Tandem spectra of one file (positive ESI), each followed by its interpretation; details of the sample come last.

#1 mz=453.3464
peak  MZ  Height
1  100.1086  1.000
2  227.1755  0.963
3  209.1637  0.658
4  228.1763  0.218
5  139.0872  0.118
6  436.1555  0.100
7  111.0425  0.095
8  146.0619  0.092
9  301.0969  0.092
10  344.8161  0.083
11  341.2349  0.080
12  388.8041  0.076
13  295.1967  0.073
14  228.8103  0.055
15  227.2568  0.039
Tentative composition C24H45N4O4+. A better scan would help confirm this. (p = 0.73). tR 78 s.
Peaks:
  m/z 227.1755 C12H23N2O2+
  m/z 209.1637 C12H21N2O+
  m/z 139.0872 C7H11N2O+

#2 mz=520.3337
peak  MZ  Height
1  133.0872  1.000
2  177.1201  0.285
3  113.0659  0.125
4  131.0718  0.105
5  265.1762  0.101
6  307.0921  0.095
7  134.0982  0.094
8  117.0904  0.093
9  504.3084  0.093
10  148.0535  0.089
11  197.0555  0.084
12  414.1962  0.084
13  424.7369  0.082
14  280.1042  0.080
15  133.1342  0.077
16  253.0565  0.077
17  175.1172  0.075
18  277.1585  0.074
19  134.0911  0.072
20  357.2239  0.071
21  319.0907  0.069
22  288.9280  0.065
Tentative composition C22H50NO12+. A better scan would help confirm this. (p = 0.72). tR 186 s.
Peaks:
  m/z 357.2239 C19H33O6+ loss of C3H17NO6
  m/z 280.1042 C10H18NO8+
  m/z 277.1585 C20H21O+
  m/z 253.0565 C8H13O9+
  m/z 117.0904 C6H13O2+

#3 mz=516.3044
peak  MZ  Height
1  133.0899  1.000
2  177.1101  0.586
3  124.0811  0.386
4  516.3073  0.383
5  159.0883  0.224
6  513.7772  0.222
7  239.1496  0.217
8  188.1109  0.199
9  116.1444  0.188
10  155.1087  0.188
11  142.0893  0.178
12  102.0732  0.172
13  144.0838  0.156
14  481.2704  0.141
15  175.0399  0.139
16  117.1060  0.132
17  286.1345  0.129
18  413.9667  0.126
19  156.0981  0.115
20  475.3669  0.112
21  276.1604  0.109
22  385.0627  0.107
Losses from the precursor: H2O + NH3 to 481.2704. By mass alone: 116.1444 C7H18N+. tR 224 s.

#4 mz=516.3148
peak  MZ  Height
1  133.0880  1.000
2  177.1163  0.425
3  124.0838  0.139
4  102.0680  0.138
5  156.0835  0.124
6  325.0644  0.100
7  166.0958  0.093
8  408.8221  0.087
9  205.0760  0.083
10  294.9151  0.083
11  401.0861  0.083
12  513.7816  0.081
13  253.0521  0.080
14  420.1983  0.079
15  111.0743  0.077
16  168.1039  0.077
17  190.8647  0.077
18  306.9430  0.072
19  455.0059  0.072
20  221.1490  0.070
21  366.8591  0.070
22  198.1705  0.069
Tentative composition C26H46NO9+. (p = 0.54). tR 225 s.

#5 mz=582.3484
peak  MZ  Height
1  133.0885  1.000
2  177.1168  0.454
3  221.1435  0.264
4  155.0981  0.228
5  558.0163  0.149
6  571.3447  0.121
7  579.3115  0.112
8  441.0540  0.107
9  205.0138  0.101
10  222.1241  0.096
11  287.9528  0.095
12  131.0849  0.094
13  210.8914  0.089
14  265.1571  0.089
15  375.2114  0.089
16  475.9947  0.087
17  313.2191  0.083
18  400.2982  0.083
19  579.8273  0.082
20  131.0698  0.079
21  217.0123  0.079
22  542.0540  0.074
Tentative composition C27H52NO12+. tR 230 s.

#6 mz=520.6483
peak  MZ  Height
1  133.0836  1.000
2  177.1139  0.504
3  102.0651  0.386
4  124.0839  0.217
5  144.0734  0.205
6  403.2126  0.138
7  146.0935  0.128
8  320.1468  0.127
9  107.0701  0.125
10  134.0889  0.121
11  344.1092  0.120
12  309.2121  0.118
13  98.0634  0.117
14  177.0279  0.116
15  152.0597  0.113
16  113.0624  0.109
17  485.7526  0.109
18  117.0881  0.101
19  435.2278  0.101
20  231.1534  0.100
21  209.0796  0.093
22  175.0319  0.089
By mass alone: 107.0701 C4H11O3+, 102.0651 C3H8N3O+. tR 244 s.

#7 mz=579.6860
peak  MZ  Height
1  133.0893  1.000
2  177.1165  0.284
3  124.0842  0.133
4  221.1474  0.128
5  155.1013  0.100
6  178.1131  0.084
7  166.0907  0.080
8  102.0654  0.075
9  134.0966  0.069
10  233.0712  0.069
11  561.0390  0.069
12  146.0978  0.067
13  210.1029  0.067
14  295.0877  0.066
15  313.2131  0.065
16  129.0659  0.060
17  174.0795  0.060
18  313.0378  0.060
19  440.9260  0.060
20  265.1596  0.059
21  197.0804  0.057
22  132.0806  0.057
By mass alone: 134.0966 C9H12N+, 132.0806 C9H10N+. tR 249 s.

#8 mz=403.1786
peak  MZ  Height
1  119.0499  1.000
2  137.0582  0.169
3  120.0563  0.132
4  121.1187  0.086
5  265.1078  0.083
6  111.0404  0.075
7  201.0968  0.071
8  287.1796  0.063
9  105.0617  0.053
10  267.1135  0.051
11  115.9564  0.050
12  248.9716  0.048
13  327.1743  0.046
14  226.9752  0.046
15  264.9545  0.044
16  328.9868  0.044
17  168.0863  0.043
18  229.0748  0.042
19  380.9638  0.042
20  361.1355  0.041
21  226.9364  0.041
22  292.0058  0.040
Formula candidates: C20H27N4O3S+, score 0.09. tR 287 s.

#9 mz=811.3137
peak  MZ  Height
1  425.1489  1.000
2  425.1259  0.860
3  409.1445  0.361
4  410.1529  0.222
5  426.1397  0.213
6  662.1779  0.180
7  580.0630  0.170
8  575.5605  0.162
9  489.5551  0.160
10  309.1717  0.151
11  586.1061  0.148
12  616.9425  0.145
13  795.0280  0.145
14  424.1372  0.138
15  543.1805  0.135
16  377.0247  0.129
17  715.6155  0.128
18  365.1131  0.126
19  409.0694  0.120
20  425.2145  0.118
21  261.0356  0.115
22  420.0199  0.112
Tentative composition C40H52NaO16+. (p = 0.54). tR 303 s.
Peaks:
  m/z 543.1805 C26H32NaO11+
  m/z 365.1131 C23H18NaO3+
  m/z 309.1717 C17H25O5+
  m/z 261.0356 C11H10NaO6+

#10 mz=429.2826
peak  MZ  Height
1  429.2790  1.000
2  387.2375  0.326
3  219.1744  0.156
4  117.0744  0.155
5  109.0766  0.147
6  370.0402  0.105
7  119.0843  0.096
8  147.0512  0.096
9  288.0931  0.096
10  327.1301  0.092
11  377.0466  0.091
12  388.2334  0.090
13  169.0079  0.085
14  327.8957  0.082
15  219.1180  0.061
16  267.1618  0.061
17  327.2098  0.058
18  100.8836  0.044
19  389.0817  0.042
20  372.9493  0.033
Losses from the precursor: C3H6 to 387.2375. By mass alone: 109.0766 C6H9N2+. tR 314 s.

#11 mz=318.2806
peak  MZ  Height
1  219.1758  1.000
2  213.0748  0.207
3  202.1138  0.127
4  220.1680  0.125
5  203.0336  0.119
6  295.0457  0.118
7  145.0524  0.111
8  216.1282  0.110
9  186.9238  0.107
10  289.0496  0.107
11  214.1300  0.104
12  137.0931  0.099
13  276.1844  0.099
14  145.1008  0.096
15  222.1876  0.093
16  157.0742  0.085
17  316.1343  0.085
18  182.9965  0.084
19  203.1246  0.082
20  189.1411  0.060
Tentative composition C21H36NO+. A better scan would help confirm this. (p = 0.89). tR 319 s.
Peaks:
  m/z 220.1680 C14H22NO+ loss of C7H14
  m/z 219.1758 C15H23O+ loss of C6H13N
  m/z 145.1008 C11H13+ loss of C10H23NO

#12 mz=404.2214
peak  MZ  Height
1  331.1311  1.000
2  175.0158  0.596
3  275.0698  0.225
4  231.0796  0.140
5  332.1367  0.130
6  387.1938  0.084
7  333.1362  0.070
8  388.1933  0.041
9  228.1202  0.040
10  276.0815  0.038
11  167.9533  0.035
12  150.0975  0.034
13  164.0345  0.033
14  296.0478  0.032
Reads as metal adduct ion. (p = 0.57). tR 320 s.

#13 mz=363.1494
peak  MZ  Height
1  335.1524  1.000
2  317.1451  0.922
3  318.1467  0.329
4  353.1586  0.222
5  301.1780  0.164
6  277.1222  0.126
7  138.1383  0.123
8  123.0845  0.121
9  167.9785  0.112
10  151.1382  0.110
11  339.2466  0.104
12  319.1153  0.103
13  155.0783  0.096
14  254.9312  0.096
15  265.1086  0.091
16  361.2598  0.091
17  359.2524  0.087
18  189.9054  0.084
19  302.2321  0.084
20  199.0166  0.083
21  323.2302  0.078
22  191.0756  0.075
Tentative composition C22H20FN2O2+. (p = 0.57). tR 344 s.
Peaks:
  m/z 335.1524 C21H20FN2O+ loss of CO
  m/z 319.1153 C21H16FO2+ loss of CH4N2
  m/z 317.1451 C21H18FN2+ loss of CH2O2
  m/z 277.1222 C19H17O2+ loss of C3H3FN2

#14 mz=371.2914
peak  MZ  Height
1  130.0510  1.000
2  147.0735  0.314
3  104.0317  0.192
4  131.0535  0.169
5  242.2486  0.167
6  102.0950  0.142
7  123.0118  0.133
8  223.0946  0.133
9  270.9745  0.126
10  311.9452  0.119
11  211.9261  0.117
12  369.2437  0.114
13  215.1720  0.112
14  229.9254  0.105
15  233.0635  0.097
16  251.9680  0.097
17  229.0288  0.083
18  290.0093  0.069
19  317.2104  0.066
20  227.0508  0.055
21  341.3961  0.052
Tentative composition C20H39N2O4+. Much of the strong signal is not assigned to this ion. tR 361 s.

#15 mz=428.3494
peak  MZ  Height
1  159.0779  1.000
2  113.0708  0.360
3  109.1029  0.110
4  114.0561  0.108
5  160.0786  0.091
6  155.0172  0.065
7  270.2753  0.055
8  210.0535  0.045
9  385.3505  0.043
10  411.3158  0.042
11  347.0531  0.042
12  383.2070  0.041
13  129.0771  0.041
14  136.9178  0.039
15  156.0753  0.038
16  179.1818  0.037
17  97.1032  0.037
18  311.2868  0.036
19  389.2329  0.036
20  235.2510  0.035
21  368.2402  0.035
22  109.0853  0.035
Ion C23H46N3O4+, likely [M+H]+ of C23H45N3O4; structure open. Class: Carboxylic acids and derivatives. (p = 0.83). tR 391 s.
Peaks:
  m/z 114.0561 C5H8NO2+
  m/z 113.0708 C5H9N2O+
Ranked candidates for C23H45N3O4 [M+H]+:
  5-(carbamoylamino)-2-(heptadecanoylamino)pentanoic acid, CCCCCCCCCCCCCCCCC(=O)NC(CCCNC(N)=O)C(=O)O (in silico) 5%
  not listed 95%

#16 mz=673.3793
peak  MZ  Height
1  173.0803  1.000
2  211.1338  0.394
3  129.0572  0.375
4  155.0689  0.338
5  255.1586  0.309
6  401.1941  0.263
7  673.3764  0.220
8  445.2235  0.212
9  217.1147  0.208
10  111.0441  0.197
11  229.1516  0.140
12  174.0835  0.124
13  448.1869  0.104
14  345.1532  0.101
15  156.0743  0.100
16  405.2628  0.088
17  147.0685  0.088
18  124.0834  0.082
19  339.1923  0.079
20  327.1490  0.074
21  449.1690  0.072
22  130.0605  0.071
Tentative composition C34H57O13+. Another ion of the same compound would help confirm this. (p = 0.70). tR 395 s.
Peaks:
  m/z 673.3764 C34H57O13+ (precursor)
  m/z 405.2628 C24H37O5+
  m/z 345.1532 C16H25O8+
  m/z 339.1923 C22H27O3+
  m/z 255.1586 C14H23O4+
  m/z 211.1338 C12H19O3+
  m/z 173.0803 C8H13O4+
  m/z 155.0689 C8H11O3+
  m/z 111.0441 C6H7O2+

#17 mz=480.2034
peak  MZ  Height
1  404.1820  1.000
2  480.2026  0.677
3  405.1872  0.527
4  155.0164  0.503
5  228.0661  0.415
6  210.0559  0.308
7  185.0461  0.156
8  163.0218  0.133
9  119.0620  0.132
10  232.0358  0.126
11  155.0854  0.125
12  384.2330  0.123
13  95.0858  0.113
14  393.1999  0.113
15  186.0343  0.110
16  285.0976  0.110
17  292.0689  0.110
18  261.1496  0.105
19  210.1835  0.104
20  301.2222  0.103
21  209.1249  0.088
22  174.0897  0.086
By mass alone: 155.0854 C12H11+, 95.0858 C7H11+. tR 400 s.

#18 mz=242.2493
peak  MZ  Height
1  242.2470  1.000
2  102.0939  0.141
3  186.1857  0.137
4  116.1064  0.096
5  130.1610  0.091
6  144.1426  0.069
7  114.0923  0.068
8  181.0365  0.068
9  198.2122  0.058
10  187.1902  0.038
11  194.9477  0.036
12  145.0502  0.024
Tentative composition C15H32NO+. tR 406 s.

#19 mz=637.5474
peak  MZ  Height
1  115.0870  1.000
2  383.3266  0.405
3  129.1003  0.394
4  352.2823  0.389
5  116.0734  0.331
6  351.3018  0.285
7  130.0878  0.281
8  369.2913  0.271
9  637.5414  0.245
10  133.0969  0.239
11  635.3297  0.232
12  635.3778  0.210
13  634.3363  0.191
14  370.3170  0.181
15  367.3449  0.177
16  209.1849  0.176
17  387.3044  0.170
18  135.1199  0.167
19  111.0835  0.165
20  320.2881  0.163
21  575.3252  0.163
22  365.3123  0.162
Tentative composition C38H73N2O5+. A better scan would help confirm this. tR 421 s.

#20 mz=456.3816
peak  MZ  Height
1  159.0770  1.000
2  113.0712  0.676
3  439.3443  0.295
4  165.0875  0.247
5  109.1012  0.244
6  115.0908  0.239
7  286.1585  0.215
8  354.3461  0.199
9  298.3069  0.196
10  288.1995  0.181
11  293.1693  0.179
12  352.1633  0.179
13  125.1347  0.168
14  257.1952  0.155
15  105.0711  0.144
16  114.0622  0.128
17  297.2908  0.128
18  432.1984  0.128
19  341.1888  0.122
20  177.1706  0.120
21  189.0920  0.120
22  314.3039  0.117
Ion C25H50N3O4+, likely [M+H]+ of C25H49N3O4; structure open. tR 426 s.

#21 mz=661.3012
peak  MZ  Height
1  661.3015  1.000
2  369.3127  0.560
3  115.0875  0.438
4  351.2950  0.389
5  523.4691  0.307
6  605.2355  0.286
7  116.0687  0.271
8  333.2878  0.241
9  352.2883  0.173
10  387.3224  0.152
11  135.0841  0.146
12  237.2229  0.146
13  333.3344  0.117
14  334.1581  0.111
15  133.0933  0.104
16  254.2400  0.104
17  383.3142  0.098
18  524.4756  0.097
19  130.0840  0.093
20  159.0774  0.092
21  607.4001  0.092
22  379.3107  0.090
Losses from the precursor: C4H8 to 605.2355. By mass alone: 115.0875 C5H11N2O+. tR 428 s.

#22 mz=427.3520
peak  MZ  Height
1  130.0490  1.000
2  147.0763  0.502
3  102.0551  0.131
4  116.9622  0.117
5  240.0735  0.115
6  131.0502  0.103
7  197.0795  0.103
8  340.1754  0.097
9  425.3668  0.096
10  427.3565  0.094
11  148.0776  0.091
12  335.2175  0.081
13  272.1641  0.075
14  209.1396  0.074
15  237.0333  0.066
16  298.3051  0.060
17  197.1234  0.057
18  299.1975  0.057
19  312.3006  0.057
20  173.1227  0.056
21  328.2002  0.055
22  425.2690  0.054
Ion C24H47N2O4+, likely [M+H]+ of C24H46N2O4; structure open. Class: Carboxylic acids and derivatives. (p = 0.84). tR 433 s.
Peaks:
  m/z 427.3565 C24H47N2O4+ (precursor)
  m/z 299.1975 C15H27N2O4+ loss of C9H20
  m/z 197.0795 C10H13O4+
  m/z 147.0763 C5H11N2O3+
  m/z 130.0490 C5H8NO3+
  m/z 102.0551 C4H8NO2+

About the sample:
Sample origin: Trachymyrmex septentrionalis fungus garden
Mass spectrometer: maXis
This injection: latitude and longitude as deposited: 34.68 N, 78.60 W; extract: dichloromethane-methanol 2:1; material: fungus garden; method: reverse phase C18, ESI positive, maXis Q-TOF
Project: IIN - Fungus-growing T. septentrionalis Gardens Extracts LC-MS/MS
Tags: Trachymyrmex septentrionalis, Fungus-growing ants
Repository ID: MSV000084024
